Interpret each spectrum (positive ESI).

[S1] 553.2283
Low abundance | 159.0813 [C11H11O+] 167.0676 187.0730 231.1028 [C14H15O3+] 247.0960 [C14H15O4+] 251.1199 265.1061 [C14H17O5+] 267.1600 [C15H23O4+] 268.1232 281.1385 [C15H21O5+] 295.1123 [C22H15O+] 297.1663 [C23H21+] 307.1081 307.1522 [C17H23O5+] 309.1267 323.1498 [C17H23O6+] 333.1470 337.1068 433.1841 [C23H29O8+]
Less abundant | 250.1166 267.1227 [C14H19O5+]
Abundant | 249.1123 [C14H17O4+]
Assignment: Tentative composition C27H37O12+. Estimated probability 0.59. It comes off at 175 s.
Candidates for C27H36O12 [M+H]+, with the chance of each: Lyoniside, COc1cc(C2c3c(cc(OC)c(O)c3OC)CC(CO)C2COC2OCC(O)C(O)C2O)cc(OC)c1O: 0.30; none of these: 0.70

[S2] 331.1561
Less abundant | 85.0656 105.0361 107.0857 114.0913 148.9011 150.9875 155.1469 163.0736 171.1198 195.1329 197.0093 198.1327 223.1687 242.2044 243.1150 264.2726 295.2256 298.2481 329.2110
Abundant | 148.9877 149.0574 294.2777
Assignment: By mass alone: 107.0857 C8H11+. No formula scored well. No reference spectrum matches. It comes off at 317 s.

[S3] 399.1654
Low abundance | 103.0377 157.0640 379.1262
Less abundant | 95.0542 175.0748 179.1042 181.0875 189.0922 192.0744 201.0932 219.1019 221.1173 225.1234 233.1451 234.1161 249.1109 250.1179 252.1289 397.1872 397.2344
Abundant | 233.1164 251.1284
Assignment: Losses from the precursor: C6H12O6 to 219.1019. By mass alone: 103.0377 C4H7O3+. No formula scored well. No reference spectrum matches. It comes off at 174 s.

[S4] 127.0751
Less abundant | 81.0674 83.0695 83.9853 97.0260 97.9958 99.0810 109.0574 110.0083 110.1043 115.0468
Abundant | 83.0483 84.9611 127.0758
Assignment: Likely formula C7H10O2 ([M+H]+, ion C7H11O2+). It comes off at 218 s.

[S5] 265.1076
Less abundant | 107.0836 145.0637 [C10H9O+] 150.0434 167.1057 [C10H15O2+ (loss of C4H2O3)] 175.0747 [C11H11O2+ (loss of C3H6O3)] 183.0950 189.1158 191.0690 [C11H11O3+ (loss of C3H6O2)] 196.0866 206.0852 207.1350 217.0857 [C13H13O3+ (loss of CH4O2)] 223.0949 [C12H15O4+ (loss of C2H2O)] 235.0955 [C13H15O4+ (loss of CH2O)] 235.1552 242.0558 249.1498 265.1055 [C14H17O5+ precursor]
Abundant | 173.0622 190.0617 205.0866 [C12H13O3+ (loss of C2H4O2)] 209.1177 [C12H17O3+ (loss of C2O2)]
Assignment: Tentative composition C14H17O5+. Estimated probability 0.84. It comes off at 190 s.

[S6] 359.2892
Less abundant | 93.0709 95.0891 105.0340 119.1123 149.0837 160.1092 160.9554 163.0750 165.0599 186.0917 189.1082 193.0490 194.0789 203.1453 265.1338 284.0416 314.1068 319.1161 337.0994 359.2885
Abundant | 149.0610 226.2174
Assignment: By mass alone: 93.0709 C7H9+. Formula candidates: C19H39N2O4+, score 0.14. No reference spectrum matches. It comes off at 281 s.

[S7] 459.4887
Low abundance | 143.1082 155.1123 184.1038 193.1247 212.2339 233.0751 245.1094 245.1654 279.1220 341.1456 349.1414 362.3072 374.1375 377.1238 391.1459 409.1562 414.1577 451.2367 457.3060
Less abundant | 231.2504 459.4875 [C28H63N2O2+ precursor]
Abundant | 230.2478 [C14H32NO+]
Assignment: Tentative composition C28H63N2O2+. A better scan would help confirm this. Estimated probability 0.69. It comes off at 311 s.

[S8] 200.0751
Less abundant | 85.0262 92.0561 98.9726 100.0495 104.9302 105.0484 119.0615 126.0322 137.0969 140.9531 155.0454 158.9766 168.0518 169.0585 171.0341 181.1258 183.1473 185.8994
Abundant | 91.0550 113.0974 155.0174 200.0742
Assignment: Ion formula C9H14NO2S+; adduct and structure open. A better scan would help confirm this. Much of the strong signal is not assigned to this ion. It comes off at 233 s.

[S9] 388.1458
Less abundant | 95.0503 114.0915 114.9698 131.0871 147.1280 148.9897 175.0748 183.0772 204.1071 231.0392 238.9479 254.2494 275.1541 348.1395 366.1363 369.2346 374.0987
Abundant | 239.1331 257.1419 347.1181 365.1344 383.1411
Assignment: By mass alone: 95.0503 C6H7O+. No formula scored well. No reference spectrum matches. It comes off at 314 s.

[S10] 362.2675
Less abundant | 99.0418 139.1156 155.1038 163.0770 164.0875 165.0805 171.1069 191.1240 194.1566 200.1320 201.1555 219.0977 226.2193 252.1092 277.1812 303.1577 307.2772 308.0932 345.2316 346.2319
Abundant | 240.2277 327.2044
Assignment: Tentative composition C22H36NO3+. A better scan would help confirm this. Much of the strong signal is not assigned to this ion. It comes off at 285 s.

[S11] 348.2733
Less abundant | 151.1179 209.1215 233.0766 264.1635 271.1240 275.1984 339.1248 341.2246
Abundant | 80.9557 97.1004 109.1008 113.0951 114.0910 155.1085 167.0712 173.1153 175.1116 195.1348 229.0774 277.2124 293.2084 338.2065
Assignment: Tentative composition C18H38NO5+. A better scan would help confirm this. Much of the strong signal is not assigned to this ion. It comes off at 261 s.

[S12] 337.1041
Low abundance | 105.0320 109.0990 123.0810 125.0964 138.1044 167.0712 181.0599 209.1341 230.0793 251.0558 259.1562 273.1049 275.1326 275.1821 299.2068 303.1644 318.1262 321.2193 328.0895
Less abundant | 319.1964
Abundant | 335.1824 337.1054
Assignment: Tentative composition C18H18NaO5+. A better scan would help confirm this. It comes off at 210 s.

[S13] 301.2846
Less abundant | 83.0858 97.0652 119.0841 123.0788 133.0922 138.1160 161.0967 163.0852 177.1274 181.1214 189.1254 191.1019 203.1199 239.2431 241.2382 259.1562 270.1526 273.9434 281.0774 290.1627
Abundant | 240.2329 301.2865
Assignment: By mass alone: 83.0858 C6H11+. Formula candidates: C17H37N2O2+, score 0.14. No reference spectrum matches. It comes off at 294 s.

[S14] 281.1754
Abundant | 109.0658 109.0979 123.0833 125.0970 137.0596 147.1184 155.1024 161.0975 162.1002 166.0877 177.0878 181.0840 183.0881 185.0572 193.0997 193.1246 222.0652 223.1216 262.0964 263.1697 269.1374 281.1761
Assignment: Tentative composition C16H25O4+. Much of the strong signal is not assigned to this ion. It comes off at 235 s.

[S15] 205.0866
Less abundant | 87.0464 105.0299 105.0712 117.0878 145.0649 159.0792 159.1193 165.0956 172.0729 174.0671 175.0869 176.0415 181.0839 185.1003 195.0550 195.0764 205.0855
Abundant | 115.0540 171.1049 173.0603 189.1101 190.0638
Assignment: Ion formula C12H13O3+; adduct and structure open. Much of the strong signal is not assigned to this ion. It comes off at 188 s.

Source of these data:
Species: Homo sapiens
Instrument: maXis (Bruker Daltonics maXis series)
Preparation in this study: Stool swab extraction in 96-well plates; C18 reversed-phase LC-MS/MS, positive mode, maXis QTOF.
Material: human stool
Study: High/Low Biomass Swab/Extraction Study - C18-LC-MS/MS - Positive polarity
Keywords: HighBiomass, LowBiomass
